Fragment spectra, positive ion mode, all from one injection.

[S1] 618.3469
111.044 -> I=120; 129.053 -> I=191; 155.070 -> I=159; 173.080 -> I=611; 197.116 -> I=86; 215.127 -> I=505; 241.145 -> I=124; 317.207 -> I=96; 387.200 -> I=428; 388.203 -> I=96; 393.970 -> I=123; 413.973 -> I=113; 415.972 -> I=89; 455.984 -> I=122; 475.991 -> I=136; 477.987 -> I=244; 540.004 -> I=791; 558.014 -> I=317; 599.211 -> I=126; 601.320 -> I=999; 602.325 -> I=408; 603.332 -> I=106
Tentative composition C26H48N7O10+. The call may need more than this one scan. Confidence 0.61. RT = 7.4 min.
Peak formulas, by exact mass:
m/z 601.320 C26H45N6O10+
m/z 197.116 C11H17O3+
m/z 155.070 C8H11O3+
m/z 129.053 C6H9O3+
m/z 111.044 C6H7O2+

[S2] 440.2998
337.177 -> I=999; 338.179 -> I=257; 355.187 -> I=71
Tentative composition C24H42NO6+. Another ion of the same compound would help confirm this. Some main peaks are unassigned, so the spectrum may be mixed. RT = 7.5 min

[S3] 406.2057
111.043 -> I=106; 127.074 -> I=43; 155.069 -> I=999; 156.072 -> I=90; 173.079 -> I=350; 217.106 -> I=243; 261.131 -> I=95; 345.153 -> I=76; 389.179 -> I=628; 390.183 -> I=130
Tentatively 1,4,7,14,17-pentaoxacyclotricosane-8,13,18,23-tetrone, O=C1CCCCC(=O)OCCOC(=O)CCCCC(=O)OCCOCCO1 (C18H28O9, [M+NH4]+). Class: Carboxylic acids and derivatives. Confidence 0.65. RT = 5.1 min.
Peak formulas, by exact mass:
m/z 389.179 C18H29O9+
m/z 345.153 C16H25O8+
m/z 261.131 C12H21O6+
m/z 217.106 C10H17O5+
m/z 173.079 C8H13O4+
m/z 155.069 C8H11O3+
m/z 127.074 C7H11O2+
m/z 111.043 C6H7O2+
Structure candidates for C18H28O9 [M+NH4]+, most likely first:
1,4,7,14,17-pentaoxacyclotricosane-8,13,18,23-tetrone, O=C1CCCCC(=O)OCCOC(=O)CCCCC(=O)OCCOCCO1, p=65%
none of these, p=35%

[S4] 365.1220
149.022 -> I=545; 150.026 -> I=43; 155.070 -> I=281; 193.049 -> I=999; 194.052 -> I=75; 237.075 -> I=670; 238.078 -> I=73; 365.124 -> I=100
Tentatively O=C1CCCCC(=O)OCCOC(=O)c2cccc(c2)C(=O)OCCO1 or a related isomer (C18H20O8, [M+H]+). Confidence 0.51. RT = 5.7 min.
Peak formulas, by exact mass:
m/z 365.124 precursor
m/z 237.075 C12H13O5+
m/z 193.049 C10H9O4+
m/z 155.070 C8H11O3+
m/z 149.022 C8H5O3+
Structure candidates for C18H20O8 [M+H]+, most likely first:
O=C1CCCCC(=O)OCCOC(=O)c2cccc(c2)C(=O)OCCO1, p=32%
O=C1CCCCC(=O)OCCOC(=O)c2ccccc2C(=O)OCCO1 (in silico), p=4%
none of these, p=64%

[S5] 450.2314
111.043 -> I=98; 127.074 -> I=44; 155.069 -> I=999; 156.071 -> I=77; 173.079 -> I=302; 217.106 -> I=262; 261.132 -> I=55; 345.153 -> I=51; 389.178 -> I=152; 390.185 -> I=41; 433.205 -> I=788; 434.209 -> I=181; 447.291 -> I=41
[M+NH4]+ of C20H32O10, probably 1,4,7,14,17,20-hexaoxacyclohexacosane-8,13,21,26-tetrone, O=C1CCCCC(=O)OCCOCCOC(=O)CCCCC(=O)OCCOCCO1. Class: Carboxylic acids and derivatives. Confidence 0.74. RT = 5.1 min.
Peak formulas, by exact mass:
m/z 433.205 C20H33O10+
m/z 389.178 C18H29O9+
m/z 345.153 C16H25O8+
m/z 261.132 C12H21O6+
m/z 217.106 C10H17O5+
m/z 173.079 C8H13O4+
m/z 155.069 C8H11O3+
m/z 127.074 C7H11O2+
m/z 111.043 C6H7O2+
Structure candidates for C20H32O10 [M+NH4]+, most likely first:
1,4,7,14,17,20-hexaoxacyclohexacosane-8,13,21,26-tetrone, O=C1CCCCC(=O)OCCOCCOC(=O)CCCCC(=O)OCCOCCO1, p=74%
none of these, p=26%

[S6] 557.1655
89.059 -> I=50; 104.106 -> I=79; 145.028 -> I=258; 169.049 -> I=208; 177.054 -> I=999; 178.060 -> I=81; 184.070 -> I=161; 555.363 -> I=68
Tentative composition C28H29O12+. Confidence 0.53. RT = 5.3 min.
Peak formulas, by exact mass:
m/z 177.054 C10H9O3+
m/z 169.049 C8H9O4+
m/z 145.028 C9H5O2+
m/z 89.059 C4H9O2+

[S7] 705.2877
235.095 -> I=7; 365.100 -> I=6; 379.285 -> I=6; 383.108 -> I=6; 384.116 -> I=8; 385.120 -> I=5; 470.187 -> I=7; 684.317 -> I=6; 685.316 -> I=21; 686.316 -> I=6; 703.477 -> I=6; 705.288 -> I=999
C37H46NaO12+; most likely C37H46O12 as [M+Na]+. No structure assigned. Another ion of the same compound would help confirm this. Confidence 0.84. RT = 8.6 min.
Peak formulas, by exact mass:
m/z 705.288 precursor
m/z 379.285 C23H39O4+

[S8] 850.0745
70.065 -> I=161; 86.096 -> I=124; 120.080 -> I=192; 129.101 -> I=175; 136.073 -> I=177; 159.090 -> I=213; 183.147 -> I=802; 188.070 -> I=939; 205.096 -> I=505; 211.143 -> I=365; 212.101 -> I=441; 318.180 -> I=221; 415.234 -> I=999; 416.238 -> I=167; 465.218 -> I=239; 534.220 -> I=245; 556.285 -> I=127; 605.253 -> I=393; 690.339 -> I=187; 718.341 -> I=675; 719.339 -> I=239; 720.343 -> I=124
By mass alone: 120.080 C8H10N+, 86.096 C5H12N+, 70.065 C4H8N+. Commonly read as 120.080 (phenylalanine immonium), 70.065 (proline immonium), though other structures fit. No confident formula. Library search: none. RT = 4.7 min

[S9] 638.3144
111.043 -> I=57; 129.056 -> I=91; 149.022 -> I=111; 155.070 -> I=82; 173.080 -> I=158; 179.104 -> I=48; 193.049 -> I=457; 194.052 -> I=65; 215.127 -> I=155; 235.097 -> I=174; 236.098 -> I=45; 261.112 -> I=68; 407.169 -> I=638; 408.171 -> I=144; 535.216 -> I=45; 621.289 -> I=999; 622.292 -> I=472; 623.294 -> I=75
Mass differences fit NH3 to 621.289. Ranked ion formulas (unconfirmed): C27H48N3O14+, score 0.09. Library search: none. RT = 7.7 min

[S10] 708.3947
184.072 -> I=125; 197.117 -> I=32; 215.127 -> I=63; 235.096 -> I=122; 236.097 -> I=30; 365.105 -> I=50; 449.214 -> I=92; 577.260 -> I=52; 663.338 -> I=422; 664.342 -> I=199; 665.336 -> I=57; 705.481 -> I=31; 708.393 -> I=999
Mass differences fit C2H7N to 663.338. Ranked ion formulas (unconfirmed): C37H58NO12+, score 0.15. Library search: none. RT = 8.4 min

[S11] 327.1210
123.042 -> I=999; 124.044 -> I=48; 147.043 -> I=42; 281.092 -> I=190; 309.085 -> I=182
Tentative composition C19H19O5+. A better scan would help confirm this. Confidence 0.71. RT = 4.7 min.
Peak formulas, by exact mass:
m/z 147.043 C9H7O2+
m/z 123.042 C7H7O2+

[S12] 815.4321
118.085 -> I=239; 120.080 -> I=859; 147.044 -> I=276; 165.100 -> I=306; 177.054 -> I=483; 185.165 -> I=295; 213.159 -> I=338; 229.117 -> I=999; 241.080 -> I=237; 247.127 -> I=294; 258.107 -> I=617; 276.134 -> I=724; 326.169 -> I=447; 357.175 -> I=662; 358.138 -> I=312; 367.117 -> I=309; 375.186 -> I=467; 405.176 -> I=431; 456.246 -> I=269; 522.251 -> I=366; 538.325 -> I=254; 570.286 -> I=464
By mass alone: 118.085 C5H12NO2+. No confident formula. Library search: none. RT = 5.3 min

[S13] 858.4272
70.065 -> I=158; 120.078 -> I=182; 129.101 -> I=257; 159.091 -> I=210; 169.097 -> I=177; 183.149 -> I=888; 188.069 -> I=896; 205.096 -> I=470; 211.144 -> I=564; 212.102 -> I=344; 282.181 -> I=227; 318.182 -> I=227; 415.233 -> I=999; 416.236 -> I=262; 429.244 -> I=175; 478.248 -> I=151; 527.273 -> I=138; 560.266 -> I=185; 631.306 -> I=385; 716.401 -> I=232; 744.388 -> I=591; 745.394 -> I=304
Tentative composition C47H56N9O7+. Confidence 0.54. RT = 4.9 min.
Peak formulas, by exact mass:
m/z 282.181 C14H24N3O3+
m/z 212.102 C9H14N3O3+
m/z 211.144 C11H19N2O2+
m/z 205.096 C11H13N2O2+
m/z 188.069 C11H10NO2+
m/z 183.149 C10H19N2O+
m/z 169.097 C8H13N2O2+
m/z 159.091 C10H11N2+
m/z 129.101 C6H13N2O+
m/z 70.065 C4H8N+

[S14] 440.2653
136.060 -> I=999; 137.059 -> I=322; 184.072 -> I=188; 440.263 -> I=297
C24H34N5O3+; most likely C24H33N5O3 as [M+H]+. No structure assigned. Class: Imidazopyrimidines. Confidence 0.74. RT = 5.7 min.
Peak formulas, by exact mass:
m/z 440.263 precursor
m/z 184.072 C7H10N3O3+
m/z 137.059 C8H9O2+
m/z 136.060 C5H6N5+
Structure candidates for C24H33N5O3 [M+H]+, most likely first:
CCCCCCCC(CC(=O)CCc1ccc(O)c(OC)c1)n1cnc2c(N)ncnc21, p=12%
none of these, p=88%

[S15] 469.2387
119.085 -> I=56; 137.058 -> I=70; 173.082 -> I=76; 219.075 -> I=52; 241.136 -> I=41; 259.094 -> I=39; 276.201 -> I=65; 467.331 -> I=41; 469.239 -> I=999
Tentative composition C24H37O9+. Another ion of the same compound would help confirm this. RT = 5.8 min

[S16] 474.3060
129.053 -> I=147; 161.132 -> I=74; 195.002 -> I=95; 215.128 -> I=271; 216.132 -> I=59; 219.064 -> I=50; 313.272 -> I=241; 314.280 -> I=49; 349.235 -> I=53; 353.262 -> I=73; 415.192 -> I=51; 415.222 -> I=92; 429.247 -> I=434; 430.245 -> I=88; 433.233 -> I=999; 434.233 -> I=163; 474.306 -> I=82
Mass differences fit C2H7N to 429.247. By mass alone: 161.132 C12H17+. No confident formula. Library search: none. RT = 7.0 min

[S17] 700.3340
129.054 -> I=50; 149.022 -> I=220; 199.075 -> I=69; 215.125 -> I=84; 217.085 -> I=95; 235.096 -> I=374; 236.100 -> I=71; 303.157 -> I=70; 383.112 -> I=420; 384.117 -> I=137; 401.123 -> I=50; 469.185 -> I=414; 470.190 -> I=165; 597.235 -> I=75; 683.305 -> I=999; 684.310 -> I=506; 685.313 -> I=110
C37H50NO12+; most likely C37H46O12 as [M+NH4]+. No structure assigned. Confidence 0.85. RT = 8.6 min.
Peak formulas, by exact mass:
m/z 683.305 C37H47O12+
m/z 597.235 C32H37O11+
m/z 469.185 C26H29O8+
m/z 401.123 C21H21O8+
m/z 383.112 C21H19O7+
m/z 303.157 C18H23O4+
m/z 235.096 C13H15O4+
m/z 217.085 C13H13O3+
m/z 199.075 C13H11O2+
m/z 149.022 C8H5O3+
m/z 129.054 C6H9O3+

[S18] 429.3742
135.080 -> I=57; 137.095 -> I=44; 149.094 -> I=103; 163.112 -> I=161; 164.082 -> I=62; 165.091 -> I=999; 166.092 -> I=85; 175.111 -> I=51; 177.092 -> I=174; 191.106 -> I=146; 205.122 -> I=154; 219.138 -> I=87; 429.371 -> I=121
Tentative composition C29H49O2+. A better scan would help confirm this. Confidence 0.70. RT = 13.2 min.
Peak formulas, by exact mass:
m/z 429.371 precursor
m/z 219.138 C14H19O2+
m/z 205.122 C13H17O2+
m/z 191.106 C12H15O2+
m/z 175.111 C12H15O+
m/z 165.091 C10H13O2+
m/z 163.112 C11H15O+
m/z 149.094 C10H13O+
m/z 137.095 C9H13O+
m/z 135.080 C9H11O+
Structure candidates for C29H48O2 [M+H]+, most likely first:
C=C(C)CCCC(C)CCCC(C)CCCC1(C)CCc2c(C)c(O)c(C)c(C)c2O1, p=24%
none of these, p=76%

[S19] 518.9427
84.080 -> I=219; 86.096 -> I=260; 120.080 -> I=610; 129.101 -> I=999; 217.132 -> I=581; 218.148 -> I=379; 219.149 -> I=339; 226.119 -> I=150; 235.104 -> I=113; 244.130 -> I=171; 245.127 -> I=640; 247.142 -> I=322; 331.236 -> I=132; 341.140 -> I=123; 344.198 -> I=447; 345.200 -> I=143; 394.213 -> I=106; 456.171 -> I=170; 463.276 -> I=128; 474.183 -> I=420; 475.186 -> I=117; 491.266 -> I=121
By mass alone: 86.096 C5H12N+, 84.080 C5H10N+. Commonly read as 86.096 (leucine or isoleucine immonium), 84.080 (lysine or pipecolate immonium), though other structures fit. No confident formula. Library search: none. RT = 4.8 min

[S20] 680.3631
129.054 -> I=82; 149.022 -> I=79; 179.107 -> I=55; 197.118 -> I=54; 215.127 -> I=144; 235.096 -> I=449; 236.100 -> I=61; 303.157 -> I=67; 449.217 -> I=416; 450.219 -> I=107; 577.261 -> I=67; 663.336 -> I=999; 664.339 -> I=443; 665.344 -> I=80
Tentative composition C35H54NO12+. Confidence 0.51. RT = 8.4 min.
Peak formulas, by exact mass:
m/z 663.336 C35H51O12+
m/z 577.261 C30H41O11+
m/z 449.217 C24H33O8+
m/z 303.157 C18H23O4+
m/z 235.096 C13H15O4+
m/z 215.127 C11H19O4+
m/z 197.118 C11H17O3+
m/z 179.107 C11H15O2+
m/z 149.022 C8H5O3+
m/z 129.054 C6H9O3+

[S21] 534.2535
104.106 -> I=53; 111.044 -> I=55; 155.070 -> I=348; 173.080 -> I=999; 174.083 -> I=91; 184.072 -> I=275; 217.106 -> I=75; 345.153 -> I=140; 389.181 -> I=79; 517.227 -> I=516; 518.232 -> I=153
C24H40NO12+; most likely C24H36O12 as [M+NH4]+. No structure assigned. Confidence 0.89. RT = 5.9 min.
Peak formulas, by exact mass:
m/z 517.227 C24H37O12+
m/z 389.181 C18H29O9+
m/z 345.153 C16H25O8+
m/z 217.106 C10H17O5+
m/z 173.080 C8H13O4+
m/z 155.070 C8H11O3+
m/z 111.044 C6H7O2+
Structure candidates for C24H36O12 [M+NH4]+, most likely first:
O=C1CCCCC(=O)OCCOC(=O)CCCCC(=O)OCCOC(=O)CCCCC(=O)OCCO1 (in silico), p=22%
none of these, p=78%

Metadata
Source given for the study: food metagenome
Acquired on: maXis
Material: food and beverage
Extract: ethanol
Method: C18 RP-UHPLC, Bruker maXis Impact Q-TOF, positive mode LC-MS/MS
Title: Global Foodomics dataset 3500
